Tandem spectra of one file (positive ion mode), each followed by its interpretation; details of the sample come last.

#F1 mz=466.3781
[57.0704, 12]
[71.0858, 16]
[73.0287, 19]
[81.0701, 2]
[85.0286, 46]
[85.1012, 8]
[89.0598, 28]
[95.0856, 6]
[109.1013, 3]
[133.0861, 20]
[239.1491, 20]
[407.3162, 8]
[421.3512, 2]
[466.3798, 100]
By mass alone: 109.1013 C8H13+, 95.0856 C7H11+, 89.0598 C4H9O2+, 85.1012 C6H13+, 85.0286 C4H5O2+, 81.0701 C6H9+, 73.0287 C3H5O2+, 71.0858 C5H11+, 57.0704 C4H9+. Often a marker: 89.0598 (polyethylene glycol unit); isomers are possible. No formula scored well. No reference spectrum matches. It comes off at 7.6 min.

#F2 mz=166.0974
[83.0606, 20] C4H7N2+ loss of C4H5NO
[84.9598, 4]
[95.0605, 3]
[107.0604, 10] C6H7N2+ loss of C2H5NO
[120.0807, 10]
[122.0714, 57] C6H8N3+ loss of C2H4O
[123.0750, 4]
[124.0870, 100] C6H10N3+ loss of C2H2O
[125.0714, 6] C6H9N2O+ loss of C2H3N
[125.0822, 49]
[138.1029, 5] C7H12N3+ loss of CO
[148.0870, 10] C8H10N3+ loss of H2O
[149.0823, 3]
[166.0977, 34] C8H12N3O+ precursor
C8H12N3O+; most likely C8H11N3O as [M+H]+. No structure assigned. It comes off at 7.5 min.
Chance of each structure for C8H11N3O [M+H]+: N-[(2-methylpyrimidin-4-yl)methyl]acetamide, CC(=O)NCc1ccnc(C)n1 0.05; CC(=O)Cc1cnc(C)nc1N (in silico) 0.05; Cc1ncc(CCC=O)c(N)n1 (in silico) 0.03; something else 0.87

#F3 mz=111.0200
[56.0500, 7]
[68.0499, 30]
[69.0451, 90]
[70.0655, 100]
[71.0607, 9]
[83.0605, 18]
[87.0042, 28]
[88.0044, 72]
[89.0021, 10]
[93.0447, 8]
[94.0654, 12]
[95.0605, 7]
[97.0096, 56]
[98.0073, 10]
No formula scored well. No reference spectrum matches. It comes off at 7.6 min.

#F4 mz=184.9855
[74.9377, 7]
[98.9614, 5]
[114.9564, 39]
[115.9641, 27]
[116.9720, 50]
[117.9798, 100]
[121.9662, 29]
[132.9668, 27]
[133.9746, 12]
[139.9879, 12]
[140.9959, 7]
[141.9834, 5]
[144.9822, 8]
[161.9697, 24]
Likely inorganic or metal-containing ion. It comes off at 7.6 min.

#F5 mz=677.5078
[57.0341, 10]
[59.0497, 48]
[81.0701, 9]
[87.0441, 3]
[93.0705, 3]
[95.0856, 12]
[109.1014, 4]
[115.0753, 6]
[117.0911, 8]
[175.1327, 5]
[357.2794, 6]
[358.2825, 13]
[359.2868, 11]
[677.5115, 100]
By mass alone: 109.1014 C8H13+, 95.0856 C7H11+, 93.0705 C7H9+, 87.0441 C4H7O2+, 81.0701 C6H9+, 59.0497 C3H7O+, 57.0341 C3H5O+. Candidate ion formulas, none certain: C39H69N2O7+ (score 0.14, explains 93%). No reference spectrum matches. It comes off at 7.6 min.

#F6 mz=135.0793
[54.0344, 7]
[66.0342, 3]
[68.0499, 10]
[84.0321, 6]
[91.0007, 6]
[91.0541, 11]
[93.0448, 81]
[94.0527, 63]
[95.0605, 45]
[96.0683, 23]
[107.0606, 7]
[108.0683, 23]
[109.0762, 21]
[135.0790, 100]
Mass differences fit HCN to 108.0683. By mass alone: 107.0606 C6H7N2+, 95.0605 C5H7N2+, 93.0448 C5H5N2+, 91.0541 C7H7+, 68.0499 C4H6N+. No formula scored well. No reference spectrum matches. It comes off at 7.5 min.

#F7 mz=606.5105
[57.0340, 2] C3H5O+
[59.0496, 16] C3H7O+
[67.0546, 3] C5H7+
[69.0703, 3] C5H9+
[81.0701, 7] C6H9+
[83.0858, 3] C6H11+
[87.0442, 16] C4H7O2+
[95.0856, 7] C7H11+
[109.1011, 5] C8H13+
[117.0912, 4] C6H13O2+
[121.1017, 3]
[123.1169, 3] C9H15+
[546.4860, 14] C33H65NNaO3+ loss of C2H4O2
[606.5077, 100] C35H69NNaO5+ precursor
Tentative composition C35H69NNaO5+. It comes off at 7.6 min.

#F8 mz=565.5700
[264.2682, 5] C18H34N+
[281.2949, 32] C18H37N2+
[282.2787, 100] C18H36NO+
[283.2819, 6]
[299.3051, 21] C18H39N2O+
[309.3260, 32] C20H41N2+
[310.3098, 95] C20H40NO+
[311.3130, 6]
[327.3367, 22] C20H43N2O+
[565.5676, 11] C36H73N2O2+ precursor
[M+H]+ of C36H72N2O2; probably N-[2-(hexadecanoylamino)ethyl]octadecanamide, CCCCCCCCCCCCCCCCCC(=O)NCCNC(=O)CCCCCCCCCCCCCCC or a near isomer. It comes off at 7.5 min.
Chance of each structure for C36H72N2O2 [M+H]+: N-[2-(hexadecanoylamino)ethyl]octadecanamide, CCCCCCCCCCCCCCCCCC(=O)NCCNC(=O)CCCCCCCCCCCCCCC 0.73; something else 0.27

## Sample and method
Instrument: Q Exactive
Run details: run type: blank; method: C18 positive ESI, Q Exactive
Title: Amerindians UrbanizationGradient
